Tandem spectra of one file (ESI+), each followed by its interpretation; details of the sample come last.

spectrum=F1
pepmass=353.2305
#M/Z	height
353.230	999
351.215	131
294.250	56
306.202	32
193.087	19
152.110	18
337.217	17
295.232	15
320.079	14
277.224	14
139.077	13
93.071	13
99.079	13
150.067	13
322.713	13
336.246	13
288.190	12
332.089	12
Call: Best ion formula, uncertain: C20H33O5+. A better scan would help confirm this. RT 4.3 min.

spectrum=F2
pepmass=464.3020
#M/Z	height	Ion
446.291	999	C26H40NO5+ loss of H2O
335.239	752	C24H31O+
428.279	718	C26H38NO4+ loss of 2 H2O
410.275	355
186.148	297	C10H20NO2+
464.295	273
429.282	270
258.172	215	C13H24NO4+
447.295	215
133.086	214
462.309	199
227.143	189	C16H19O+
260.173	141
158.082	129	C7H12NO3+
317.225	129	C24H29+
354.256	121	C24H34O2+•
199.154	114
259.175	114
Call: C26H42NO6+; most likely C26H41NO6 as [M+H]+. No structure assigned. Likely class: Steroids and steroid derivatives. Estimated probability 0.77. RT 4.1 min.
Chance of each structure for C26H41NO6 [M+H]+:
- 7-oxo-glycodeoxycholate, CC(CCC(=O)NCC(=O)O)C1CCC2C3C(=O)CC4CC(O)CCC4(C)C3CC(O)C12C 0.39
- something else 0.61

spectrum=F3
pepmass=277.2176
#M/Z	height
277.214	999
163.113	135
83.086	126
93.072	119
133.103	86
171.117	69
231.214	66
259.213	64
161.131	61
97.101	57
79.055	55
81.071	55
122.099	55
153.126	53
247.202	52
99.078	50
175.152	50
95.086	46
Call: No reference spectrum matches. No formula scored well. By mass alone: 163.113 C11H15O+, 97.101 C7H13+, 95.086 C7H11+, 83.086 C6H11+, 79.055 C6H7+. RT 4.3 min.

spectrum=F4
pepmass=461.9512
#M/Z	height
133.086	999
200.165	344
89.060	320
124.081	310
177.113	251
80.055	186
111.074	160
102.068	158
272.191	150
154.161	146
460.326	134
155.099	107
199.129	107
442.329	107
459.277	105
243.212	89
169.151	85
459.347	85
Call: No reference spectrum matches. No formula scored well. By mass alone: 89.060 C4H9O2+. RT 3.9 min.

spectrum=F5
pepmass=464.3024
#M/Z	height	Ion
446.291	999	C26H40NO5+ loss of H2O
258.169	441	C13H24NO4+
464.304	410	precursor
335.238	400	C24H31O+
428.278	341	C26H38NO4+ loss of 2 H2O
462.312	248
212.164	237	C12H22NO2+
278.179	206
410.264	204	C23H38O6+•
186.150	173	C10H20NO2+
448.327	173
121.067	165
174.116	145
447.286	134
462.270	132
347.148	126
300.764	121
317.228	119	C24H29+
Call: Best ion formula, uncertain: C26H42NO6+. Estimated probability 0.82. RT 4.1 min.
Chance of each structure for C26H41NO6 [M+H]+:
- 7-oxo-glycodeoxycholate, CC(CCC(=O)NCC(=O)O)C1CCC2C3C(=O)CC4CC(O)CCC4(C)C3CC(O)C12C 0.39
- something else 0.61

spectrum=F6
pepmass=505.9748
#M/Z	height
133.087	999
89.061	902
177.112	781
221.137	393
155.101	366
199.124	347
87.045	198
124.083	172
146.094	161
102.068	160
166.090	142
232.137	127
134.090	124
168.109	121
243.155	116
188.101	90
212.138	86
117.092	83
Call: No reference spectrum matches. No formula scored well. By mass alone: 133.087 C6H13O3+, 117.092 C6H13O2+, 89.061 C4H9O2+, 87.045 C4H7O2+. RT 4.0 min.

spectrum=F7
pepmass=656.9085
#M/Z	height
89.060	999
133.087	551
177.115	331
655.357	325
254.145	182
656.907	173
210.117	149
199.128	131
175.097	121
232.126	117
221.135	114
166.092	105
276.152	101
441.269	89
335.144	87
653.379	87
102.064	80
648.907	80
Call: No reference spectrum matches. No formula scored well. By mass alone: 133.087 C6H13O3+, 89.060 C4H9O2+. RT 3.8 min.

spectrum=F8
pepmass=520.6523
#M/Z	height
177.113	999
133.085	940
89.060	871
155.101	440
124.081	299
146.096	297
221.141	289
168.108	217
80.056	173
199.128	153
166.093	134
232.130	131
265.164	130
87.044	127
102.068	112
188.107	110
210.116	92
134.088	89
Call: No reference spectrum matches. No formula scored well. By mass alone: 89.060 C4H9O2+, 87.044 C4H7O2+. RT 4.0 min.

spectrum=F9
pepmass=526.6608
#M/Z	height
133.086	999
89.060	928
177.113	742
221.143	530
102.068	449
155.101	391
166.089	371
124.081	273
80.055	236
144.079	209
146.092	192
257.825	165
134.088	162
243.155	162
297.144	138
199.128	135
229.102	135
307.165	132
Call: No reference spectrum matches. No formula scored well. By mass alone: 146.092 C5H12N3O2+, 89.060 C4H9O2+. RT 4.0 min.

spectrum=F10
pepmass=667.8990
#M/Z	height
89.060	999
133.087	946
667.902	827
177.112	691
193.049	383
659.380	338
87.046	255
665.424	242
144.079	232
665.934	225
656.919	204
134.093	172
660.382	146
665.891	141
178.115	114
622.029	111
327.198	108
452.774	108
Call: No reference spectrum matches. No formula scored well. By mass alone: 133.087 C6H13O3+, 89.060 C4H9O2+. RT 3.8 min.

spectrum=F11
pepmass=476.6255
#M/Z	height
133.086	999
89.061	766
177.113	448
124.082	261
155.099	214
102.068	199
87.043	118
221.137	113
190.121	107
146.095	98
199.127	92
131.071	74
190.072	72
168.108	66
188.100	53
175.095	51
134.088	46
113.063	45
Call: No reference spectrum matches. No formula scored well. By mass alone: 131.071 C6H11O3+, 87.043 C4H7O2+. RT 3.9 min.

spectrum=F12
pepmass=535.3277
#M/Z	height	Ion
133.087	999
89.061	677
177.113	561
155.100	261
199.127	222
124.082	200
221.140	175
146.093	161
131.071	158	C6H11O3+
80.054	155
102.067	153
243.153	148
87.044	124	C4H7O2+
134.093	102
210.118	98
166.085	77
265.165	77	C12H25O6+
254.151	73
Call: Best ion formula, uncertain: C30H47O8+. A better scan would help confirm this. Estimated probability 0.80. RT 4.0 min.

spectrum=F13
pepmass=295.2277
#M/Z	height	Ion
277.217	999	C18H29O2+ loss of H2O
295.229	738	precursor
278.221	415
109.101	267	C8H13+
151.114	253
99.081	236	C6H11O+
171.101	189	C9H15O3+
163.112	187	C11H15O+
125.096	142	C8H13O+
165.132	130
179.140	127
93.071	125	C7H9+
133.101	119	C10H13+
189.112	110
177.131	101
107.090	99
149.135	93
161.131	90
Call: A weak lead: FA 18:3;O, C18H30O3, [M+H]+. Estimated probability 0.63. RT 4.3 min.

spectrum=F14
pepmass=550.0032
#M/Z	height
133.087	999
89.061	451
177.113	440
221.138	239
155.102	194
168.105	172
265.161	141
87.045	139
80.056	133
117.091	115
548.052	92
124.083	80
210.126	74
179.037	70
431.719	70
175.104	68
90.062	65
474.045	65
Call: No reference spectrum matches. No formula scored well. By mass alone: 133.087 C6H13O3+, 89.061 C4H9O2+, 87.045 C4H7O2+. RT 4.0 min.

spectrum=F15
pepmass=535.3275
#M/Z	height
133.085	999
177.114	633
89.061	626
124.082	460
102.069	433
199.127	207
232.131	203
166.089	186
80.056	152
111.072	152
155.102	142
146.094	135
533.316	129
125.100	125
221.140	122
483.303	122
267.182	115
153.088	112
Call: Best ion formula, uncertain: C30H47O8+. A better scan would help confirm this. RT 4.0 min.

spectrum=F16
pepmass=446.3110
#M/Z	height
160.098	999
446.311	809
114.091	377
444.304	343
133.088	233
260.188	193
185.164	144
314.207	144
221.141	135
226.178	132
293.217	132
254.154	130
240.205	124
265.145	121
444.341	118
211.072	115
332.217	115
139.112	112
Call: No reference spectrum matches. No formula scored well. By mass alone: 160.098 C7H14NO3+. RT 4.1 min.

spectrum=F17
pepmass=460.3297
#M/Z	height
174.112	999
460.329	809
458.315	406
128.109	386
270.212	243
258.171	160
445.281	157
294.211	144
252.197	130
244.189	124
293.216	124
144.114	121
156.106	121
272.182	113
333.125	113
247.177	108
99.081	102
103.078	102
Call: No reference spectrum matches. No formula scored well. By mass alone: 99.081 C6H11O+. RT 4.2 min.

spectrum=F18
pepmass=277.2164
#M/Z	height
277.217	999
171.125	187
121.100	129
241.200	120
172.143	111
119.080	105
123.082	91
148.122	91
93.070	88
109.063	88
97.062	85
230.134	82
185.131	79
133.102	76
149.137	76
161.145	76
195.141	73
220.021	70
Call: Best ion formula, uncertain: C18H29O2+. RT 4.3 min.

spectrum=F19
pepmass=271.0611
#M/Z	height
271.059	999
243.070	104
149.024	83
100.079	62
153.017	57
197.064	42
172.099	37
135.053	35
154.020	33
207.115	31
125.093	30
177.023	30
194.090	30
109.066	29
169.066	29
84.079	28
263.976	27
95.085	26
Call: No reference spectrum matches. No formula scored well. By mass alone: 95.085 C7H11+. RT 4.1 min.

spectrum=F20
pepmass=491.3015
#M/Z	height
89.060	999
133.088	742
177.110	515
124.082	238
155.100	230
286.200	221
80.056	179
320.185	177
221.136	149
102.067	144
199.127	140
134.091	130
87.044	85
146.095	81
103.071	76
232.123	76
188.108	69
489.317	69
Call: Best ion formula, uncertain: C28H43O7+. A better scan would help confirm this. Much of the strong signal is not assigned to this ion. RT 3.9 min.

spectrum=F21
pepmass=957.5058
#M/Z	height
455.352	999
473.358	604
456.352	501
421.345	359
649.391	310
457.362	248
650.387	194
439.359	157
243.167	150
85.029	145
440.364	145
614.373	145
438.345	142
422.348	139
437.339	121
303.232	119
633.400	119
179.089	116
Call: Best ion formula, uncertain: C48H77O19+. A better scan would help confirm this. RT 4.2 min.

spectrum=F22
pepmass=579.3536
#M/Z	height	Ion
133.086	999
89.060	802
177.113	605
221.140	413
87.045	282	C4H7O2+
155.098	249
199.128	192
124.084	171
243.150	164
80.055	156
188.106	148
164.106	144
102.069	128
134.088	115
168.108	115
111.074	110
183.081	92	C13H11O+
161.117	87	C8H17O3+
Call: Best ion formula, uncertain: C32H51O9+. A better scan would help confirm this. Estimated probability 0.78. RT 4.1 min.

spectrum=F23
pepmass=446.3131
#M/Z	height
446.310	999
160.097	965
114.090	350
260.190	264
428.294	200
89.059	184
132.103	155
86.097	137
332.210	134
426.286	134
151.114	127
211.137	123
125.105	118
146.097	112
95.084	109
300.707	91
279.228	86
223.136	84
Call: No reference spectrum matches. No formula scored well. By mass alone: 146.097 C10H12N+, 132.103 C6H14NO2+, 89.059 C4H9O2+, 86.097 C5H12N+. RT 4.1 min.

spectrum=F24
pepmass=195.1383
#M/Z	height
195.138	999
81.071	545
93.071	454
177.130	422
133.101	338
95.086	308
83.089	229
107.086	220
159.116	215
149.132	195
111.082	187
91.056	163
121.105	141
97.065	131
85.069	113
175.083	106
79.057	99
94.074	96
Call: Ion formula C12H19O2+; adduct and structure open. A better scan would help confirm this. RT 4.3 min.

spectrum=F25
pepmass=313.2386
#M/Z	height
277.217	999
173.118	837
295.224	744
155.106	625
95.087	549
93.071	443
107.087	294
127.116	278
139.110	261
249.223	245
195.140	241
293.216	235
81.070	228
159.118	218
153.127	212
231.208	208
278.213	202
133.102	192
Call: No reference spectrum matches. No formula scored well. Neutral losses: 2 H2O to 277.217, CH2O2 + H2O to 249.223. By mass alone: 93.071 C7H9+, 81.070 C6H9+. RT 4.3 min.

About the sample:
Sample origin: Homo sapiens
Mass spectrometer: maXis
Study design: Untargeted LC-MS/MS metabolomics of fecal swab samples from a large citizen-science human gut cohort.
Run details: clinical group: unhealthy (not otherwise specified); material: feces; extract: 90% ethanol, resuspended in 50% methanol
Study: AmericanGut3K dataset
Tags: Fecal
Accession: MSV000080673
